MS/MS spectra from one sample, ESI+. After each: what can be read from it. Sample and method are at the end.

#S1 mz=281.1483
strong (>30%): 121.0650 [C8H9O+ (loss of C6H12N2O3)] 266.1376 136.0758 [C8H10NO+ (loss of C6H11NO3)]
medium (5-30%): 137.0785 262.1250 146.0854 208.0929 116.0693 [C5H10NO2+ (loss of C9H11NO2)] 110.0688 275.0490 166.0737
weak (<5%): 91.0556 [C7H7+ (loss of C7H14N2O4)] 150.0919 [C9H12NO+ (loss of C5H9NO3)] 238.0475 192.1039 [C11H14NO2+ (loss of C3H7NO2)] 117.0718 222.0248 120.0835
Interpretation: [M+H]+ of C14H20N2O4; a weak lead is Tyrosyl-Valine, CC(C)C(NC(=O)C(N)Cc1ccc(O)cc1)C(=O)O or something close to it. A better scan would help confirm this. tR 0.6 min.
Candidates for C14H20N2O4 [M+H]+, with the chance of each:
Tyrosyl-Valine, CC(C)C(NC(=O)C(N)Cc1ccc(O)cc1)C(=O)O, p=0.30
CCCC(NC(=O)C(N)Cc1ccc(O)cc1)C(=O)O (in silico), p=0.04
none of these, p=0.66

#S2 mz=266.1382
strong (>30%): 266.1393 [precursor] 121.0644 [C8H9O+ (loss of C6H11NO3)]
medium (5-30%): 166.0858 [C9H12NO2+ (loss of C5H8O2)] 122.0705 120.0800 [C8H10N+ (loss of C6H10O4)] 146.0750
weak (<5%): 139.0629 235.1490 114.0567 [C5H8NO2+ (loss of C9H12O2)] 167.0899 121.0216 227.1246 200.1279 [C10H18NO3+ (loss of C4H2O)] 95.0823 113.0298 145.9669 221.0850 113.9627
Interpretation: Tentative composition C14H20NO4+. tR 0.6 min.

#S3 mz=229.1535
strong (>30%): 86.0949 [C5H12N+ (loss of C6H9NO3)] 229.1522 [precursor] 116.0709 [C5H10NO2+ (loss of C6H11NO)]
medium (5-30%): 205.0526 177.0523 182.9989 204.9620 184.1245 194.0798 121.0620 [C3H9N2O3+ (loss of C8H12)] 128.0752 111.0543 [C5H7N2O+ (loss of C6H14O2)] 179.0496 183.1489 [C10H19N2O+ (loss of CH2O2)] 84.0794 [C5H10N+ (loss of C6H11NO3)] 121.0029 145.9313 84.9547
Interpretation: Likely formula C11H20N2O3 ([M+H]+, ion C11H21N2O3+). Likely class: Carboxylic acids and derivatives. tR 0.7 min.

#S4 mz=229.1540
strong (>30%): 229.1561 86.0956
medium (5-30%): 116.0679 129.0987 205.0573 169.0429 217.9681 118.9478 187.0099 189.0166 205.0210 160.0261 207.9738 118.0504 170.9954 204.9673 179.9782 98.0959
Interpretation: Tentative composition C11H21N2O3+. tR 0.7 min.

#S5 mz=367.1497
strong (>30%): 349.1384 [C17H21N2O6+ (loss of H2O)] 367.1508 [precursor] 188.0711 [C11H10NO2+ (loss of C6H13NO5)]
medium (5-30%): 229.0974 [C13H13N2O2+ (loss of C4H10O5)] 350.1393 146.0586 [C9H8NO+] 332.1140 [C17H18NO6+ (loss of H2O + NH3)] 130.0656 [C9H8N+] 276.1227 [C15H18NO4+ (loss of C2H5NO3)] 132.0840 258.1101 144.0806 [C10H10N+] 365.1375 156.0809 [C11H10N+] 202.0827 189.0704 [C15H9+ (loss of C2H14N2O7)] 331.1305 [C17H19N2O5+ (loss of 2 H2O)] 230.0783
Interpretation: [M+H]+ of C17H22N2O7; probably 1-beta-D-Glucopyranosyl-L-tryptophan, NC(Cc1cn(C2OC(CO)C(O)C(O)C2O)c2ccccc12)C(=O)O or a near isomer. tR 0.8 min.
Candidates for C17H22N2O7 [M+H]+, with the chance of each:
Tryptophan 2-C-mannoside, NC(Cc1c(C2OC(CO)C(O)C(O)C2O)[nH]c2ccccc12)C(=O)O, p=0.30
1-beta-D-Glucopyranosyl-L-tryptophan, NC(Cc1cn(C2OC(CO)C(O)C(O)C2O)c2ccccc12)C(=O)O, p=0.22
O=C(O)C1Cc2c([nH]c3ccccc23)C(C(O)C(O)C(O)C(O)CO)N1, p=0.03
none of these, p=0.45

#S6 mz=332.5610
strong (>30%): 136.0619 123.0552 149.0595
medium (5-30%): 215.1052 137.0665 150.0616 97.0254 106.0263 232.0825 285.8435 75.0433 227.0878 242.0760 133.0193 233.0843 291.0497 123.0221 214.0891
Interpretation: Low-mass fragments fit 75.0433 C3H7O2+. tR 0.7 min.

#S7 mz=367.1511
strong (>30%): 349.1392 [C17H21N2O6+ (loss of H2O)] 367.1494 [precursor] 188.0702 [C11H10NO2+ (loss of C6H13NO5)]
medium (5-30%): 229.0976 [C13H13N2O2+ (loss of C4H10O5)] 350.1438 365.1385 332.1125 [C17H18NO6+ (loss of H2O + NH3)] 144.0792 [C10H10N+] 218.0654 [C8H12NO6+ (loss of C9H11NO)] 331.1258 [C17H19N2O5+ (loss of 2 H2O)] 132.0815 [C9H10N+] 146.0579 230.0887 276.1223 [C15H18NO4+ (loss of C2H5NO3)] 281.1555 329.1687 330.1648 147.0588
Interpretation: Tentative composition C17H23N2O7+. tR 0.8 min.

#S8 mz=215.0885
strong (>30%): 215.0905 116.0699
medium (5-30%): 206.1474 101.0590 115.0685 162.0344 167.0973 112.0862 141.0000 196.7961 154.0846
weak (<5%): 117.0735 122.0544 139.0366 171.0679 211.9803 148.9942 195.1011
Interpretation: No confident match or formula. tR 0.6 min.

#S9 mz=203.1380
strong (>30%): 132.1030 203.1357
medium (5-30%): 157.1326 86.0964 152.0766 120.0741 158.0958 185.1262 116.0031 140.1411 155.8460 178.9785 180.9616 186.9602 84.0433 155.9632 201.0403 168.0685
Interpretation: Neutral losses: CH2O2 to 157.1326. Candidate ion formulas, none certain: C9H19N2O3+ (score 0.58, explains 37%). Top candidate: [M+H]+ of C9H18N2O3. If C9H19N2O3+: main product ions: 157.1326 C8H17N2O+, 132.1030 C6H14NO2+, 86.0964 C5H12N+, 84.0433 C4H6NO+. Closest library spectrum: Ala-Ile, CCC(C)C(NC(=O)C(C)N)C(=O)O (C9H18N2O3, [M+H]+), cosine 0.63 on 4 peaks; too weak to name it. tR 0.6 min.

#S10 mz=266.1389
strong (>30%): 266.1382 [precursor] 121.0645 [C8H9O+ (loss of C6H11NO3)]
medium (5-30%): 122.0665 197.9231 166.0839 209.0414 181.1053 90.0553 [C3H8NO2+ (loss of C11H12O2)] 146.0840 259.1688 167.0882 130.0815 81.0671 238.9180 261.2082 121.0405 175.1176 226.1117
Interpretation: Tentative composition C14H20NO4+. tR 0.6 min.

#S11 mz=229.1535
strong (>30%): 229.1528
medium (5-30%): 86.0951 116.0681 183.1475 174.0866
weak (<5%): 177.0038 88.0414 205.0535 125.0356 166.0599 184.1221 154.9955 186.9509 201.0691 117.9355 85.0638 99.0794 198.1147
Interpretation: Ion formula C11H21N2O3+; adduct and structure open. A better scan would help confirm this. tR 0.7 min.

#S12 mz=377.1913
strong (>30%): 216.1240 [C10H18NO4+ (loss of C6H11NO4)] 377.1942 [precursor] 341.1691 [C16H25N2O6+ (loss of 2 H2O)] 343.1880 293.1512 [C15H21N2O4+ (loss of CH8O4)]
medium (5-30%): 359.1835 [C16H27N2O7+ (loss of H2O)] 198.1141 [C10H16NO3+ (loss of C6H13NO5)] 86.0942 215.1432 [C15H19O+ (loss of CH10N2O7)] 341.1222 116.0684 150.0889 143.9980 346.1335 353.9052 292.1155 295.1636 [C15H23N2O4+ (loss of CH6O4)] 311.0674
Interpretation: Tentative composition C16H29N2O8+. This spectrum alone may not be enough to confirm it. tR 0.6 min.

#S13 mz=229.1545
strong (>30%): 86.0959 [C5H12N+ (loss of C6H9NO3)] 229.1552 [precursor]
medium (5-30%): 116.0728 121.0643 [C8H9O+ (loss of C3H12N2O2)] 181.9484 205.0110 193.1359 137.0297 204.9668 205.0589 186.9554 85.0216 109.0777 [C6H9N2+ (loss of C5H12O3)] 226.1499 176.0516 184.1205 159.0432 128.0670
Interpretation: Likely formula C11H20N2O3 ([M+H]+, ion C11H21N2O3+). A better scan would help confirm this. tR 0.7 min.
Candidates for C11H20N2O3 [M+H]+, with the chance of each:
Leucylproline, CC(C)CC(N)C(=O)N1CCCC1C(=O)O, p=0.10
H-Ile-Pro-OH, CCC(C)C(N)C(=O)N1CCCC1C(=O)O, p=0.04
none of these, p=0.86

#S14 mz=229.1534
strong (>30%): 229.1553 [precursor] 86.0957 [C5H12N+ (loss of C6H9NO3)] 116.0694 [C5H10NO2+ (loss of C6H11NO)]
medium (5-30%): 189.0314 126.0911 [C7H12NO+ (loss of C4H9NO2)] 177.0141 185.1264 181.9476 219.0476 121.0630 225.0550 86.0710 111.0409 210.1207 207.0460 92.9483 76.0267 85.0291 [C4H5O2+ (loss of C7H16N2O)]
Interpretation: Likely formula C11H20N2O3 ([M+H]+, ion C11H21N2O3+). A better scan would help confirm this. tR 0.8 min.
Candidates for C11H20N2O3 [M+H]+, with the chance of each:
H-Ile-Pro-OH, CCC(C)C(N)C(=O)N1CCCC1C(=O)O, p=0.17
Leucylproline, CC(C)CC(N)C(=O)N1CCCC1C(=O)O, p=0.13
none of these, p=0.70

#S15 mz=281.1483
strong (>30%): 136.0760 [C8H10NO+ (loss of C6H11NO3)] 121.0637 [C8H9O+ (loss of C6H12N2O3)] 266.1408 281.1456
medium (5-30%): 119.0487 [C8H7O+ (loss of C6H14N2O3)] 116.0717 [C5H10NO2+ (loss of C9H11NO2)] 279.1309 86.0967 [C5H12N+ (loss of C9H9NO4)] 146.0813 [C6H12NO3+ (loss of C8H9NO)] 182.0811 [C9H12NO3+ (loss of C5H9NO)] 192.1080 262.1229 264.1203 [C14H18NO4+ (loss of NH3)] 186.0762 [C8H12NO4+ (loss of C6H9N)] 168.1179 141.0000 166.0748 147.0425 [C9H7O2+ (loss of C5H14N2O2)]
Interpretation: Tentative composition C14H21N2O4+. tR 0.6 min.

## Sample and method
Sample origin: Homo sapiens
Acquired on: impact
Preparation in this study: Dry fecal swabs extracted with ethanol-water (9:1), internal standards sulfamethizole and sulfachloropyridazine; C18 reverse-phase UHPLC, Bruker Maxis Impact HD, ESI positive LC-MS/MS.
This injection: clinical group: healthy; time: day 2; method: C18 reverse phase, ESI positive, Maxis Impact HD; material: feces; extract: ethanol-water (9:1)
Study: Malawi Legume Study
Keywords: Stool, metabolomics
